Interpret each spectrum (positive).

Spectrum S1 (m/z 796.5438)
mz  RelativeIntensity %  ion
89.059  9  C4H9O2+
121.060  7
163.111  9  C11H15O+
233.187  22  C16H25O+
234.195  7  C16H26O+•
277.219  13
779.513  10  C40H75O14+ loss of NH3
780.519  7
793.479  6
796.541  100  C40H78NO14+ precursor
Tentative composition C40H78NO14+. A better scan would help confirm this. Estimated probability 0.68. Eluted at 8.8 min.
Ranked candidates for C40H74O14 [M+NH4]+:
CCCCCCCCc1ccc(OCCOCCOCCOCCOCCOCCOCCOCCOCCOCCOCCOCCOCCO)cc1 9%
Triton X-100.13, CC(C)(C)CC(C)(C)c1ccc(OCCOCCOCCOCCOCCOCCOCCOCCOCCOCCOCCOCCOCCO)cc1 8%
none of these 83%

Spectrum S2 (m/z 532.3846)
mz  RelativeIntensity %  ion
89.058  19
121.061  12
133.085  18
147.080  10  C10H11O+
165.085  12
277.216  16  C18H29O2+ from *CCOCCOc1ccc(C(C)(C)CC(C)(C)C)cc1
403.228  21  C20H35O8+ from *c1ccc(OCCOCCOCCOCCOCCOCCOCCO)cc1
515.354  100  C28H51O8+ loss of NH3
516.360  36
532.382  83  C28H54NO8+ precursor
Likely CC(C)(C)CC(C)(C)c1ccc(OCCOCCOCCOCCOCCOCCOCCO)cc1 (C28H50O8, [M+NH4]+). Class: Benzene and substituted derivatives. Estimated probability 0.75. Eluted at 8.7 min.
Ranked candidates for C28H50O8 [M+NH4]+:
CC(C)(C)CC(C)(C)c1ccc(OCCOCCOCCOCCOCCOCCOCCO)cc1 75%
CCCCCC(C)(C)c1ccc(OCCOCCOCCOCCOCCOCCOCCO)cc1 4%
none of these 21%

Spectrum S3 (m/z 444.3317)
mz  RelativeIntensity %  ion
89.059  10
121.064  15  C8H9O+
133.085  14
165.091  13
177.109  10
233.185  9
315.180  63  C16H27O6+ from *c1ccc(OCCOCCOCCOCCOCCO)cc1
427.305  100  C24H43O6+ loss of NH3
428.306  18
444.327  27  C24H46NO6+ precursor
Likely CC(C)(C)CC(C)(C)c1ccc(OCCOCCOCCOCCOCCO)cc1 (C24H42O6, [M+NH4]+). Class: Benzene and substituted derivatives. Estimated probability 0.73. Eluted at 8.8 min.
Ranked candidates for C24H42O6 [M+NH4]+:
CC(C)(C)CC(C)(C)c1ccc(OCCOCCOCCOCCOCCO)cc1 73%
CCCCCC(C)(C)c1ccc(OCCOCCOCCOCCOCCO)cc1 5%
none of these 22%

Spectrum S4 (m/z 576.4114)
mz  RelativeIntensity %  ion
89.059  12  C4H9O2+ from *CCOCCO
121.063  7  C8H9O+
133.086  9  C6H13O3+ from *CCOCCOCCO
233.190  15  C16H25O+ from *CCOc1ccc(C(C)(C)CC(C)(C)C)cc1
277.217  8
447.266  6
559.383  36  C30H55O9+ loss of NH3
560.383  18
561.384  5
576.410  100  C30H58NO9+ precursor
Likely Anapoe-X-114, CC(C)(C)CC(C)(C)c1ccc(OCCOCCOCCOCCOCCOCCOCCOCCO)cc1 (C30H54O9, [M+NH4]+). Estimated probability 0.71. Eluted at 8.7 min.
Ranked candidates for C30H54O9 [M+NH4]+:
Anapoe-X-114, CC(C)(C)CC(C)(C)c1ccc(OCCOCCOCCOCCOCCOCCOCCOCCO)cc1 71%
CCCCCCCCc1ccc(OCCOCCOCCOCCOCCOCCOCCOCCO)cc1 4%
none of these 25%

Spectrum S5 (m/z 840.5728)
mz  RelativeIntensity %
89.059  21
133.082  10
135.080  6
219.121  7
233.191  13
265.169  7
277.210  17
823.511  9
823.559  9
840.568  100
Low-mass fragments fit 135.080 C9H11O+, 89.059 C4H9O2+. Commonly read as 89.059 (polyethylene glycol unit), though other structures fit. Eluted at 8.8 min.

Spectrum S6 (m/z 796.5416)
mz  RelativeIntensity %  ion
89.058  12  C4H9O2+
121.065  4  C8H9O+
133.085  12  C6H13O3+
147.077  4
163.111  4  C11H15O+
233.190  11  C16H25O+
277.217  7
779.514  9  C40H75O14+ loss of NH3
780.532  5
796.538  100  C40H78NO14+ precursor
Tentative composition C40H78NO14+. A better scan would help confirm this. Estimated probability 0.69. Eluted at 8.8 min.
Ranked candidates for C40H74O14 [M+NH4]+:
CCCCCCCCc1ccc(OCCOCCOCCOCCOCCOCCOCCOCCOCCOCCOCCOCCOCCO)cc1 9%
Triton X-100.13, CC(C)(C)CC(C)(C)c1ccc(OCCOCCOCCOCCOCCOCCOCCOCCOCCOCCOCCOCCOCCO)cc1 8%
none of these 83%

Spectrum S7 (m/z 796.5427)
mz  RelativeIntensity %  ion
89.058  26  C4H9O2+
133.086  7  C6H13O3+
150.068  5
233.188  21  C16H25O+
259.199  5
277.213  15  C18H29O2+
321.237  8  C20H33O3+
779.509  13  C40H75O14+ loss of NH3
780.533  9
796.540  100  C40H78NO14+ precursor
Tentative composition C40H78NO14+. A better scan would help confirm this. Estimated probability 0.70. Eluted at 8.8 min.
Ranked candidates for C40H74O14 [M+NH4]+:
CCCCCCCCc1ccc(OCCOCCOCCOCCOCCOCCOCCOCCOCCOCCOCCOCCOCCO)cc1 9%
Triton X-100.13, CC(C)(C)CC(C)(C)c1ccc(OCCOCCOCCOCCOCCOCCOCCOCCOCCOCCOCCOCCOCCO)cc1 8%
none of these 83%

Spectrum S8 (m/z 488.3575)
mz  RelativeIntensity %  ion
89.059  12
121.063  17  C8H9O+
177.110  6
233.187  15  C16H25O+
277.215  16
278.222  10  C18H30O2+•
359.203  47  C18H31O7+
471.330  100  C26H47O7+ loss of NH3
472.330  28
488.357  55  C26H50NO7+ precursor
C26H50NO7+; most likely C26H46O7 as [M+NH4]+. No structure assigned. Class: Benzene and substituted derivatives. A better scan would help confirm this. Estimated probability 0.92. Eluted at 8.7 min.
Ranked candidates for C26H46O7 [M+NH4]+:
CC(C)(C)CC(C)(C)c1ccc(OCCOCCOCCOCCOCCOCCO)cc1 47%
none of these 53%

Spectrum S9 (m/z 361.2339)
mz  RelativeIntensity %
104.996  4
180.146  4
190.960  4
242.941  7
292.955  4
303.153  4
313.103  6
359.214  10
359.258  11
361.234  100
Tentative composition C20H34NaO4+. A better scan would help confirm this. Eluted at 8.6 min.

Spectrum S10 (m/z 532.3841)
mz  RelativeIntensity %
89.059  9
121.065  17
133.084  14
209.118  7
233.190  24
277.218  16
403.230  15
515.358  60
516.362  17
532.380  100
Composition C28H54NO8+; not identified further. A better scan would help confirm this. Eluted at 8.7 min.

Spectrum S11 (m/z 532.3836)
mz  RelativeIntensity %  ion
89.058  15
133.084  17
177.110  11
233.190  28  C16H25O+ from *CCOc1ccc(C(C)(C)CC(C)(C)C)cc1
277.213  11  C18H29O2+ from *CCOCCOc1ccc(C(C)(C)CC(C)(C)C)cc1
403.237  17
404.240  9
515.357  71  C28H51O8+ loss of NH3
516.360  20
532.384  100  C28H54NO8+ precursor
Likely CC(C)(C)CC(C)(C)c1ccc(OCCOCCOCCOCCOCCOCCOCCO)cc1 (C28H50O8, [M+NH4]+). Class: Benzene and substituted derivatives. Estimated probability 0.74. Eluted at 8.7 min.
Ranked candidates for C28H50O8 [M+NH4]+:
CC(C)(C)CC(C)(C)c1ccc(OCCOCCOCCOCCOCCOCCOCCO)cc1 74%
CCCCCC(C)(C)c1ccc(OCCOCCOCCOCCOCCOCCOCCO)cc1 4%
none of these 22%

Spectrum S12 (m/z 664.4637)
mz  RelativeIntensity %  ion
89.058  6  C4H9O2+
121.064  3  C8H9O+
133.083  6
165.089  3  C10H13O2+
233.189  9  C16H25O+
277.211  4
535.307  4  C26H47O11+
647.435  22  C34H63O11+ loss of NH3
648.441  8
664.463  100  C34H66NO11+ precursor
[M+NH4]+ of C34H62O11; best candidate, uncertain: Oxtoxynol-10, CC(C)(C)CC(C)(C)c1ccc(OCCOCCOCCOCCOCCOCCOCCOCCOCCOCCO)cc1. Class: Benzene and substituted derivatives. Estimated probability 0.58. Eluted at 8.6 min.
Ranked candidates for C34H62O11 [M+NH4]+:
Oxtoxynol-10, CC(C)(C)CC(C)(C)c1ccc(OCCOCCOCCOCCOCCOCCOCCOCCOCCOCCO)cc1 58%
CCCCCCCCc1ccc(OCCOCCOCCOCCOCCOCCOCCOCCOCCOCCO)cc1 10%
CCCCCC(C)(C)c1ccc(OCCOCCOCCOCCOCCOCCOCCOCCOCCOCCO)cc1 4%
none of these 28%

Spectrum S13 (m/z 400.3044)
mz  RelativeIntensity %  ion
89.061  52
133.082  16
228.995  16
233.191  13
271.151  100  C14H23O5+
272.160  25
305.131  13
366.118  13
383.275  69  C22H39O5+ loss of NH3
384.295  13
Tentative composition C22H42NO5+. Estimated probability 0.84. Eluted at 8.6 min.
Ranked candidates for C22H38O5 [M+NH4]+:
2-[2-[2-[2-(4-octylphenoxy)ethoxy]ethoxy]ethoxy]ethanol, CCCCCCCCc1ccc(OCCOCCOCCOCCO)cc1 20%
2-[2-[2-[2-(2-octylphenoxy)ethoxy]ethoxy]ethoxy]ethanol, CCCCCCCCc1ccccc1OCCOCCOCCOCCO 5%
CCCCCC(C)(C)c1ccc(OCCOCCOCCOCCO)cc1 5%
none of these 70%

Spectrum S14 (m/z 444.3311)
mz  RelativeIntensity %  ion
121.063  28  C8H9O+
133.088  17
147.078  13
165.089  12  C10H13O2+
277.216  10
315.178  72  C16H27O6+ from *c1ccc(OCCOCCOCCOCCOCCO)cc1
427.305  100  C24H43O6+ loss of NH3
428.302  24
428.341  10
444.331  32  C24H46NO6+ precursor
Likely CC(C)(C)CC(C)(C)c1ccc(OCCOCCOCCOCCOCCO)cc1 (C24H42O6, [M+NH4]+). Class: Benzene and substituted derivatives. A better scan would help confirm this. Estimated probability 0.72. Eluted at 8.8 min.
Ranked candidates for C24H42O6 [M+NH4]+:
CC(C)(C)CC(C)(C)c1ccc(OCCOCCOCCOCCOCCO)cc1 72%
none of these 28%

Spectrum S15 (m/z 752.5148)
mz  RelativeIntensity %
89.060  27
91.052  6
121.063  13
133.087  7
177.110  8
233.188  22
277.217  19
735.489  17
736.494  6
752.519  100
Neutral losses: NH3 to 735.489. Low-mass fragments fit 89.060 C4H9O2+. Commonly read as 89.060 (polyethylene glycol unit), though other structures fit. Eluted at 8.7 min.

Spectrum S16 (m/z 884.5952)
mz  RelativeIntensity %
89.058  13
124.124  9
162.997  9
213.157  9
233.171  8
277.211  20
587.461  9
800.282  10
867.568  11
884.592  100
Neutral losses: NH3 to 867.568. Low-mass fragments fit 89.058 C4H9O2+. Commonly read as 89.058 (polyethylene glycol unit), though other structures fit. Eluted at 8.5 min.

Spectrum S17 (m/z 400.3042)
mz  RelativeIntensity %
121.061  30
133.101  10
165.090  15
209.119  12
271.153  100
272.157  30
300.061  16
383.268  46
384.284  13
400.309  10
Tentative composition C22H42NO5+. Eluted at 8.5 min.

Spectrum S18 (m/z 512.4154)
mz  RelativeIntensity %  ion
85.100  19  C6H13+
89.058  54  C4H9O2+
177.110  15  C8H17O4+
327.204  13
495.389  100  C26H55O8+ loss of NH3
496.390  34
497.395  12
509.288  12
510.292  12
512.413  60  C26H58NO8+ precursor
[M+NH4]+ of C26H54O8; a weak lead is Dodecylheptaglycol, CCCCCCCCCCCCOCCOCCOCCOCCOCCOCCOCCO or something close to it. A better scan would help confirm this. Estimated probability 0.63. Eluted at 8.5 min.
Ranked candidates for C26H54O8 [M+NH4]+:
Dodecylheptaglycol, CCCCCCCCCCCCOCCOCCOCCOCCOCCOCCOCCO 63%
none of these 37%

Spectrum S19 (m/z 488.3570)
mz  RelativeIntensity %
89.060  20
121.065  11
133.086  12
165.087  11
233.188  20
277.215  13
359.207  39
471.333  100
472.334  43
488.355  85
Composition C26H50NO7+; not identified further. A better scan would help confirm this. Eluted at 8.7 min.

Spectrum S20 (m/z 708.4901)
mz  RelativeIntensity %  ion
89.059  11  C4H9O2+
121.063  8  C8H9O+
133.085  10  C6H13O3+
165.089  7  C10H13O2+
177.115  6
233.191  12
277.214  11  C18H29O2+
691.466  18
692.467  11
708.488  100  C36H70NO12+ precursor
Composition C36H70NO12+; not identified further. A better scan would help confirm this. Estimated probability 0.93. Eluted at 8.7 min.

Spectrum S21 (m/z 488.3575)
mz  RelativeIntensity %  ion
121.064  13  C8H9O+
133.086  21
165.090  13  C10H13O2+
233.187  11  C16H25O+
277.214  25  C18H29O2+
359.207  40  C19H27N4O3+
360.209  13
471.330  100  C27H43N4O3+ loss of NH3
472.338  38  C27H44N4O3+•
488.355  55  C27H46N5O3+ precursor
Tentative composition C27H46N5O3+. Estimated probability 0.58. Eluted at 8.7 min.

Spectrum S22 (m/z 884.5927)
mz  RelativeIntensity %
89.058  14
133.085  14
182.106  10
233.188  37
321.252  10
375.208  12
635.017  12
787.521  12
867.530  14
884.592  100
Low-mass fragments fit 89.058 C4H9O2+. Commonly read as 89.058 (polyethylene glycol unit), though other structures fit. Eluted at 8.5 min.

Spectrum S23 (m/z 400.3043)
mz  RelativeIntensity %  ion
136.082  10
143.085  10  C11H11+
160.089  10
165.095  16
209.108  13
227.140  12
271.151  100  C14H23O5+
302.063  11
383.283  29
384.264  9
[M+NH4]+ of C22H38O5; best candidate, uncertain: Triton X-45(n=4), CC(C)(C)CC(C)(C)c1ccc(OCCOCCOCCOCCO)cc1. Class: Benzene and substituted derivatives. A better scan would help confirm this. Estimated probability 0.52. Eluted at 8.6 min.
Ranked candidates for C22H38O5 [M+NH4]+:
Triton X-45(n=4), CC(C)(C)CC(C)(C)c1ccc(OCCOCCOCCOCCO)cc1 52%
none of these 48%

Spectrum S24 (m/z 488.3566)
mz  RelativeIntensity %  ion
89.058  15
121.067  8
133.085  16
233.187  14  C16H25O+
277.214  8
359.207  25
360.211  12
471.331  100  C26H47O7+ loss of NH3
472.329  11
488.359  56  C26H50NO7+ precursor
C26H50NO7+; most likely C26H46O7 as [M+NH4]+. No structure assigned. Class: Benzene and substituted derivatives. A better scan would help confirm this. Estimated probability 0.92. Eluted at 8.7 min.
Ranked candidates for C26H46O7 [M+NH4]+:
CC(C)(C)CC(C)(C)c1ccc(OCCOCCOCCOCCOCCOCCO)cc1 47%
none of these 53%

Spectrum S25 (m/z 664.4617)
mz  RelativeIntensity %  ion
89.058  10  C4H9O2+
133.083  4
147.080  3  C10H11O+
165.092  3
177.110  4  C8H17O4+
233.189  10  C16H25O+
277.216  8  C18H29O2+
647.436  20  C34H63O11+ loss of NH3
648.445  11
664.463  100  C34H66NO11+ precursor
[M+NH4]+ of C34H62O11; best candidate, uncertain: Oxtoxynol-10, CC(C)(C)CC(C)(C)c1ccc(OCCOCCOCCOCCOCCOCCOCCOCCOCCOCCO)cc1. Class: Benzene and substituted derivatives. Estimated probability 0.57. Eluted at 8.6 min.
Ranked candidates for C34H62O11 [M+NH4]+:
Oxtoxynol-10, CC(C)(C)CC(C)(C)c1ccc(OCCOCCOCCOCCOCCOCCOCCOCCOCCOCCO)cc1 57%
CCCCCCCCc1ccc(OCCOCCOCCOCCOCCOCCOCCOCCOCCOCCO)cc1 10%
CCCCCC(C)(C)c1ccc(OCCOCCOCCOCCOCCOCCOCCOCCOCCOCCO)cc1 4%
none of these 29%

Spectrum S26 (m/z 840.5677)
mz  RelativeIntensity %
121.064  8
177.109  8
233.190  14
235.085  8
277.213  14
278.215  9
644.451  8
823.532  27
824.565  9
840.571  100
Low-mass fragments fit 121.064 C8H9O+. Eluted at 8.8 min.

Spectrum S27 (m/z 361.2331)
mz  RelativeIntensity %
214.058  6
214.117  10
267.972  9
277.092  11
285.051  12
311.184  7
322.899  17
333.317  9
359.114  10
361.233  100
Tentative composition C22H33O4+. A better scan would help confirm this. Eluted at 8.8 min.

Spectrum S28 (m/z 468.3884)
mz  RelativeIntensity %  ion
89.059  21
133.085  16
177.114  10
221.147  8
233.191  15
283.169  10
315.183  6
451.362  100  C24H51O7+ loss of NH3
452.363  27
468.384  23  C24H54NO7+ precursor
C24H54NO7+; most likely C24H50O7 as [M+NH4]+. No structure assigned. A better scan would help confirm this. Estimated probability 0.70. Eluted at 8.5 min.
Ranked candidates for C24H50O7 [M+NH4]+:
Hexaethylene glycol monododecyl ether, CCCCCCCCCCCCOCCOCCOCCOCCOCCOCCO 24%
none of these 76%

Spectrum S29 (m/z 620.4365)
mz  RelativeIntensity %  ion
89.059  5  C4H9O2+
133.083  7
177.113  2
221.138  2  C10H21O5+
233.189  7  C16H25O+
277.213  6  C18H29O2+
603.409  30  C32H59O10+ loss of NH3
604.412  12
605.416  3
620.437  100  C32H62NO10+ precursor
[M+NH4]+ of C32H58O10; best candidate, uncertain: Igepal CA, CC(C)(C)CC(C)(C)c1ccc(OCCOCCOCCOCCOCCOCCOCCOCCOCCO)cc1. Class: Benzene and substituted derivatives. Estimated probability 0.56. Eluted at 8.7 min.
Ranked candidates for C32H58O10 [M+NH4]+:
Igepal CA, CC(C)(C)CC(C)(C)c1ccc(OCCOCCOCCOCCOCCOCCOCCOCCOCCO)cc1 56%
CCCCCCCCc1ccc(OCCOCCOCCOCCOCCOCCOCCOCCOCCO)cc1 13%
none of these 31%

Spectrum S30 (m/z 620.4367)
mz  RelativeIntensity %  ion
89.058  7  C4H9O2+
133.084  8  C6H13O3+
165.090  4  C10H13O2+
177.109  4
233.184  7
277.213  7  C18H29O2+
491.293  3
603.410  25  C32H59O10+ loss of NH3
604.410  11
620.437  100  C32H62NO10+ precursor
[M+NH4]+ of C32H58O10; best candidate, uncertain: Igepal CA, CC(C)(C)CC(C)(C)c1ccc(OCCOCCOCCOCCOCCOCCOCCOCCOCCO)cc1. Estimated probability 0.58. Eluted at 8.7 min.
Ranked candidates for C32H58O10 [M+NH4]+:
Igepal CA, CC(C)(C)CC(C)(C)c1ccc(OCCOCCOCCOCCOCCOCCOCCOCCOCCO)cc1 58%
CCCCCCCCc1ccc(OCCOCCOCCOCCOCCOCCOCCOCCOCCO)cc1 13%
none of these 29%

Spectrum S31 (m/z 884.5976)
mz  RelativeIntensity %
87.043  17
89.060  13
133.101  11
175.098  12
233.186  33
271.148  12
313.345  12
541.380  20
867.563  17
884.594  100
Neutral losses: NH3 to 867.563. Low-mass fragments fit 133.101 C10H13+, 89.060 C4H9O2+, 87.043 C4H7O2+. Commonly read as 89.060 (polyethylene glycol unit), though other structures fit. Eluted at 8.5 min.

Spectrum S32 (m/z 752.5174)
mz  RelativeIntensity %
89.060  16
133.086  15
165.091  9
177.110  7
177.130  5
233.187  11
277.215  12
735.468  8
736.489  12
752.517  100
Low-mass fragments fit 133.086 C6H13O3+, 89.060 C4H9O2+. Commonly read as 133.086 (polyethylene glycol unit), 89.060 (polyethylene glycol unit), though other structures fit. Eluted at 8.7 min.

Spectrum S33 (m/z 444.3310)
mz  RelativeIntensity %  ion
89.058  12
133.088  11
165.090  10  C10H13O2+
233.185  11
277.213  20
315.181  50
316.189  13
427.303  100  C24H43O6+ loss of NH3
428.299  9  C23H42NO6+ loss of CH4
444.333  26  C24H46NO6+ precursor
Likely CC(C)(C)CC(C)(C)c1ccc(OCCOCCOCCOCCOCCO)cc1 (C24H42O6, [M+NH4]+). Class: Benzene and substituted derivatives. A better scan would help confirm this. Estimated probability 0.72. Eluted at 8.7 min.
Ranked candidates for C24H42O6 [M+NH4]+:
CC(C)(C)CC(C)(C)c1ccc(OCCOCCOCCOCCOCCO)cc1 72%
none of these 28%

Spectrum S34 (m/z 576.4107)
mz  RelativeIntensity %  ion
89.059  14  C4H9O2+ from *CCOCCO
121.065  6  C8H9O+
133.085  15  C6H13O3+ from *CCOCCOCCO
165.089  9  C10H13O2+
233.188  29  C16H25O+ from *CCOc1ccc(C(C)(C)CC(C)(C)C)cc1
277.216  16  C18H29O2+ from *CCOCCOc1ccc(C(C)(C)CC(C)(C)C)cc1
447.252  6  C22H39O9+ from *c1ccc(OCCOCCOCCOCCOCCOCCOCCOCCO)cc1
559.380  40  C30H55O9+ loss of NH3
560.385  21
576.409  100  C30H58NO9+ precursor
Likely Anapoe-X-114, CC(C)(C)CC(C)(C)c1ccc(OCCOCCOCCOCCOCCOCCOCCOCCO)cc1 (C30H54O9, [M+NH4]+). Class: Benzene and substituted derivatives. Estimated probability 0.72. Eluted at 8.7 min.
Ranked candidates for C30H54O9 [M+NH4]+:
Anapoe-X-114, CC(C)(C)CC(C)(C)c1ccc(OCCOCCOCCOCCOCCOCCOCCOCCO)cc1 72%
CCCCCCCCc1ccc(OCCOCCOCCOCCOCCOCCOCCOCCO)cc1 4%
none of these 24%

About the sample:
Species: Citrus sinensis
Acquired on: maXis 4G
Sample metadata: material: leaf; extract: ethanol (100%)
Dataset: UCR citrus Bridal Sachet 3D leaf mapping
Keywords: citrus, orange, HLB, greening, leaf
